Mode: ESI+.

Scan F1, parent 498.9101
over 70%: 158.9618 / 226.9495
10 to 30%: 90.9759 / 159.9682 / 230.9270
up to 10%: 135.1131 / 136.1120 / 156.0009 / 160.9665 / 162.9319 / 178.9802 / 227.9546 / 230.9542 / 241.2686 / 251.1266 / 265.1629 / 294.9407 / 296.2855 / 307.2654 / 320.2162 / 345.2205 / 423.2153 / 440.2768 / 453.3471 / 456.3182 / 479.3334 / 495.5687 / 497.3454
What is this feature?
Likely inorganic or metal-containing ion. Confidence 0.80. Retention 9.7 min.

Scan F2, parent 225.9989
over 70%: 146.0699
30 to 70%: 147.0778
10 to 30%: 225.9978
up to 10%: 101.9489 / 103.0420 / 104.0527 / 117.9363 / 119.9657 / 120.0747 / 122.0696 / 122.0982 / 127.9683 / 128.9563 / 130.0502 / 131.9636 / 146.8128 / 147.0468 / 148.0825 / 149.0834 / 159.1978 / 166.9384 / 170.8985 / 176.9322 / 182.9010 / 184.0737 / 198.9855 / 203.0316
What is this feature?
Tentative composition C8H9BrN3+. Confidence 0.53. Retention 3.4 min.
Annotated peaks: m/z 225.9978 C8H9BrN3+ (precursor); m/z 146.0699 C8H8N3+

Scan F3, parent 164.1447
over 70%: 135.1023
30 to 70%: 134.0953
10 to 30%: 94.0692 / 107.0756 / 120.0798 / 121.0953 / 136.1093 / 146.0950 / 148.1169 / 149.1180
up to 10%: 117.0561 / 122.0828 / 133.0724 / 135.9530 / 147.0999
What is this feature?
Tentative composition C11H18N+. This scan alone may not settle the call. Confidence 0.72. Retention 9.3 min.
Annotated peaks: m/z 134.0953 C9H12N+; m/z 120.0798 C8H10N+

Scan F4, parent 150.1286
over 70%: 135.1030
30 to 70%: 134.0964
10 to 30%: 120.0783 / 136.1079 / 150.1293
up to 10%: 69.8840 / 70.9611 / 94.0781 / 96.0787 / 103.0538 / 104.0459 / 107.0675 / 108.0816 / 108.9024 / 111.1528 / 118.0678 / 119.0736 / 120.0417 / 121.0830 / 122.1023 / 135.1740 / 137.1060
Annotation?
Tentative composition C10H16N+. This scan alone may not settle the call. Confidence 0.75. Retention 4.4 min.
Annotated peaks: m/z 134.0964 C9H12N+; m/z 108.0816 C7H10N+; m/z 96.0787 C6H10N+

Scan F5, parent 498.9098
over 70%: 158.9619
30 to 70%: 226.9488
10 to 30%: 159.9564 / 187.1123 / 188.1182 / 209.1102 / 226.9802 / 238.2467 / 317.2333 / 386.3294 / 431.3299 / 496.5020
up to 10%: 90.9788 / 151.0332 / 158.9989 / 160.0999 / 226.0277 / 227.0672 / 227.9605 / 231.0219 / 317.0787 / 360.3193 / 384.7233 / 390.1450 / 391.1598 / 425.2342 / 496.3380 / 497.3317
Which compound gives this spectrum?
Likely inorganic or metal-containing ion. This scan alone may not settle the call. Confidence 0.78. Retention 9.2 min.

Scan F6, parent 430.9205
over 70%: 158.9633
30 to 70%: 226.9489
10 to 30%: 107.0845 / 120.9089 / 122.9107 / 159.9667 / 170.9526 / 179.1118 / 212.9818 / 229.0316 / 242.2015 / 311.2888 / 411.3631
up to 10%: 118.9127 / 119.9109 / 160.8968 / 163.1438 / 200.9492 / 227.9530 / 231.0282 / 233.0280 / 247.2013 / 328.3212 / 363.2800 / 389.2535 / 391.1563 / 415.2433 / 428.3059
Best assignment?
Likely inorganic or metal-containing ion. This scan alone may not settle the call. Confidence 0.73. Retention 9.4 min.

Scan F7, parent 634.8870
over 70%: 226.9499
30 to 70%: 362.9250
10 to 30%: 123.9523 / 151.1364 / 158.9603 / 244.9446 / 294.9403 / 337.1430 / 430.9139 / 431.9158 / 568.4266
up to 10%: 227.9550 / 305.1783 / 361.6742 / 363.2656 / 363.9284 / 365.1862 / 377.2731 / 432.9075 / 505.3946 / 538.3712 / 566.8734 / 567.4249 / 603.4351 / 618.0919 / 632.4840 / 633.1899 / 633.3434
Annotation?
Likely inorganic or metal-containing ion. This scan alone may not settle the call. Confidence 0.71. Retention 9.4 min.

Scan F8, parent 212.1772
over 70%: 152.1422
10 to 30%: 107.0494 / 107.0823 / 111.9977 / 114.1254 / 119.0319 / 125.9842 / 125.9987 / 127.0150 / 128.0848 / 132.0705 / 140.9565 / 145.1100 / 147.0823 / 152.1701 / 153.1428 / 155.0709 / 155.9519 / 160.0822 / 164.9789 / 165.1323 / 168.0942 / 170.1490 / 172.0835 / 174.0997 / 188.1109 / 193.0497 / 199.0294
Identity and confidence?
Tentative composition C11H22N3O+. This scan alone may not settle the call. Much of the strong signal is not assigned to this ion. Retention 3.7 min.

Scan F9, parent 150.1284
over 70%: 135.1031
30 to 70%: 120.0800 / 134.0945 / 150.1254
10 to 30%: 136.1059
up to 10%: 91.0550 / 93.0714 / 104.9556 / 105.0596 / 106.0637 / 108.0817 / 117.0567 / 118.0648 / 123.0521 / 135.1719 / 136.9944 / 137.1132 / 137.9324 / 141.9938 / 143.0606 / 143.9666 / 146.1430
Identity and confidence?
The ion is C10H16N+. Likely class: Pyridines and derivatives. This scan alone may not settle the call. Confidence 0.98. Retention 5.0 min.
Annotated peaks: m/z 150.1254 C10H16N+ (precursor); m/z 134.0945 C9H12N+; m/z 120.0800 C8H10N+; m/z 106.0637 C7H8N+; m/z 91.0550 C7H7+

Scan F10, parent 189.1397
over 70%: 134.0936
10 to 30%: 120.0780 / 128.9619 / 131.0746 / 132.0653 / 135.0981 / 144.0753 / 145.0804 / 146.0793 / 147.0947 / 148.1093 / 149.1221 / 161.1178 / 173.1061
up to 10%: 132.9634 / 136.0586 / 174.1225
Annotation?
Tentative composition C12H17N2+. This scan alone may not settle the call. Much of the strong signal is not assigned to this ion. Retention 9.7 min.

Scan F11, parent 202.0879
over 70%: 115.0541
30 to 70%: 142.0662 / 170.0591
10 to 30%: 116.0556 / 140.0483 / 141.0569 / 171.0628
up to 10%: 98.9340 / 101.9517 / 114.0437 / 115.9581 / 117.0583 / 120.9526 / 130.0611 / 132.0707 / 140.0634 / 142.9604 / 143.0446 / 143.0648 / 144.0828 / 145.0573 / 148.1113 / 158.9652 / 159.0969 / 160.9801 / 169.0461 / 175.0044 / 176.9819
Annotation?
Ion C12H12NO2+, likely [M+H]+ of C12H11NO2; structure open. This scan alone may not settle the call. Confidence 0.72. Retention 4.9 min.
Annotated peaks: m/z 170.0591 C11H8NO+; m/z 142.0662 C10H8N+; m/z 140.0483 C10H6N+; m/z 115.0541 C9H7+

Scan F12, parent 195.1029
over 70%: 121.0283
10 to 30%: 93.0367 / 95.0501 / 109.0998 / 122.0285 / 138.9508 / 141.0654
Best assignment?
Ion C11H15O3+, likely [M+H]+ of C11H14O3; structure open. Confidence 0.77. Retention 5.6 min.
Annotated peaks: m/z 121.0283 C7H5O2+; m/z 109.0998 C8H13+; m/z 95.0501 C6H7O+
Structure candidates for C11H14O3 [M+H]+, most likely first: Isobutyl salicylate, CC(C)COC(=O)c1ccccc1O 0.13; Butyl paraben, CCCCOC(=O)c1ccc(O)cc1 0.07; Butyl salicylate, CCCCOC(=O)c1ccccc1O 0.04; none of these 0.76

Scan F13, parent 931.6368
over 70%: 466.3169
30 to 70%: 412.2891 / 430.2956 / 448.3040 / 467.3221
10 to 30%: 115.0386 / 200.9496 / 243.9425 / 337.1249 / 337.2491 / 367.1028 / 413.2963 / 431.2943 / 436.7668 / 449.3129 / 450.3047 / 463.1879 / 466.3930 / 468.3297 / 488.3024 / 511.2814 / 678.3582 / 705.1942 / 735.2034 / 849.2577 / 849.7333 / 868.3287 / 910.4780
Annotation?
Tentative composition C52H87N2O12+. This scan alone may not settle the call. Confidence 0.82. Retention 4.7 min.
Annotated peaks: m/z 466.3930 C28H52NO4+; m/z 466.3169 C26H44NO6+; m/z 450.3047 C22H44NO8+; m/z 448.3040 C26H42NO5+; m/z 430.2956 C26H40NO4+; m/z 412.2891 C19H42NO8+; m/z 200.9496 C2HO11+; m/z 115.0386 C5H7O3+

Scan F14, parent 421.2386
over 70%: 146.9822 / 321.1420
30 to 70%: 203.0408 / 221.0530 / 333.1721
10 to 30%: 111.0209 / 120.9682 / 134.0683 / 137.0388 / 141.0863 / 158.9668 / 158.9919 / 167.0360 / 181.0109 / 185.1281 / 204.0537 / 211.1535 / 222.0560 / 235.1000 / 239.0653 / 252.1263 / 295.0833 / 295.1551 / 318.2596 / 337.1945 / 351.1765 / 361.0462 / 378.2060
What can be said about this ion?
[M+Na]+ of C18H39O7P; best candidate, uncertain: Tri(butoxyethyl)phosphate, CCCCOCCOP(=O)(OCCOCCCC)OCCOCCCC. Retention 6.5 min.

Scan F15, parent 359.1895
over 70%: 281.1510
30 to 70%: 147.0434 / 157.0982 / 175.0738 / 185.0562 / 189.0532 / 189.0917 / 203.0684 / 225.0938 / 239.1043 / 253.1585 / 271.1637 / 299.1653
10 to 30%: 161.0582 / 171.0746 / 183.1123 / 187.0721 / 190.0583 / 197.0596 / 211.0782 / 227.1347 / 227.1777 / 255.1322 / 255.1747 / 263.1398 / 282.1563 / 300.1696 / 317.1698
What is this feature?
Tentative composition C21H27O5+. This scan alone may not settle the call. Much of the strong signal is not assigned to this ion. Retention 7.0 min.

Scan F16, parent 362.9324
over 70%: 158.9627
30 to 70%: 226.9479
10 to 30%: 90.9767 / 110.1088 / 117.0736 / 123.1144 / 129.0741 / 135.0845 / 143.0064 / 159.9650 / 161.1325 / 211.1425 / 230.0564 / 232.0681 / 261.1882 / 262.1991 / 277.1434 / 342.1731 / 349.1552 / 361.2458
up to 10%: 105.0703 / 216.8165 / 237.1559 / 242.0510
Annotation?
Likely inorganic or metal-containing ion. This scan alone may not settle the call. Confidence 0.72. Retention 9.8 min.

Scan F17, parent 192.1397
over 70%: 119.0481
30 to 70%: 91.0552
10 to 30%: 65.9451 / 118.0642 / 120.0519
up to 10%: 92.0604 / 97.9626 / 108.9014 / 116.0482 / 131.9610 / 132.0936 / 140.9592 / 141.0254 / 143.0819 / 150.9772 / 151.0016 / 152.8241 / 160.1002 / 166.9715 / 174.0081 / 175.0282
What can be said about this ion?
Ion C12H18NO+, likely [M+H]+ of C12H17NO; structure open. This scan alone may not settle the call. Confidence 0.77. Retention 4.6 min.
Annotated peaks: m/z 119.0481 C8H7O+; m/z 118.0642 C8H8N+; m/z 91.0552 C7H7+
Structure candidates for C12H17NO [M+H]+, most likely first: DEET, CCN(CC)C(=O)c1cccc(C)c1 0.35; none of these 0.65

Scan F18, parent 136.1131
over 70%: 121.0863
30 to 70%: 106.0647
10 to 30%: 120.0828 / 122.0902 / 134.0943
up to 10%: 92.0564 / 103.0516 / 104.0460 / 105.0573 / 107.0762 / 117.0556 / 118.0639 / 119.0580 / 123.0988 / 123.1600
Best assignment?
The ion is C9H14N+. This scan alone may not settle the call. Much of the strong signal is not assigned to this ion. Retention 9.2 min.

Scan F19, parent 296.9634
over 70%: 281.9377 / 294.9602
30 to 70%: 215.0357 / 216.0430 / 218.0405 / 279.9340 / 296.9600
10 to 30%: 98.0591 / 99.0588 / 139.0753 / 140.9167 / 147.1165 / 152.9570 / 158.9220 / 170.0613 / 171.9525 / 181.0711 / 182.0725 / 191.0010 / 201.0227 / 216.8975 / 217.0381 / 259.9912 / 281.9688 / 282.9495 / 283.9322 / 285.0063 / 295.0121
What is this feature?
Likely inorganic or metal-containing ion. This scan alone may not settle the call. Confidence 0.61. Retention 4.0 min.

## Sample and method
Organism listed for the study: Scleractinia
Acquired on: maXis
Preparation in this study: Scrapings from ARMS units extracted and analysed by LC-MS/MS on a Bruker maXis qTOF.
Sample metadata: method: maXis qTOF LC-MS; setting: coral reef with pH gradient, Papua New Guinea; material: ARMS unit scrapings
Project: Papua New Guinea pH gradient ARMS
MassIVE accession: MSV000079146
